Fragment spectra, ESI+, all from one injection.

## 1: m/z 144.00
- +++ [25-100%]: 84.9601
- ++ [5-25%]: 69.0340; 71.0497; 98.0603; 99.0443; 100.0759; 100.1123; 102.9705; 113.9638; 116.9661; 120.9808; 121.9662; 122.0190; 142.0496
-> Not annotated. Elutes at 323 s.

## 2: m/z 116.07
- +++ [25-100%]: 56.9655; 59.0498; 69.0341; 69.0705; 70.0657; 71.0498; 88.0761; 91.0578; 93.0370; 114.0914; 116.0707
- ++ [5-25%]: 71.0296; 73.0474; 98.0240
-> By mass alone: 88.0761 C4H10NO+, 71.0498 C4H7O+, 70.0657 C4H8N+, 69.0705 C5H9+, 69.0341 C4H5O+, 59.0498 C3H7O+. Commonly read as 70.0657 (proline immonium), though other structures fit. Elutes at 323 s.

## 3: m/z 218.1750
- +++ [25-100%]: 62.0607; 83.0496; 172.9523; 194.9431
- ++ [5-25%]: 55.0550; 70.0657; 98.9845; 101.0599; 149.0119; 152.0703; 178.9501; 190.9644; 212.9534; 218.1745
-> By mass alone: 101.0599 C5H9O2+, 70.0657 C4H8N+, 62.0607 C2H8NO+, 55.0550 C4H7+. Elutes at 325 s.

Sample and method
Source: Nostoc punctiforme
Instrument: Q Exactive
Study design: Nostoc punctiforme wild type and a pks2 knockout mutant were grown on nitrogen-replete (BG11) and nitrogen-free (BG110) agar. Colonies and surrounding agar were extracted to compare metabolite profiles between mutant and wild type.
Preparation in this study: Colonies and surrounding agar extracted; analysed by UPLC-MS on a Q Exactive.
Strain: ATCC 29133 (PCC 73102)
Genotype: wild type
Extract: colony and surrounding agar
Medium: BG110 agar (no nitrogen)
Dataset: Nostoc punctiforme ATCC 29133
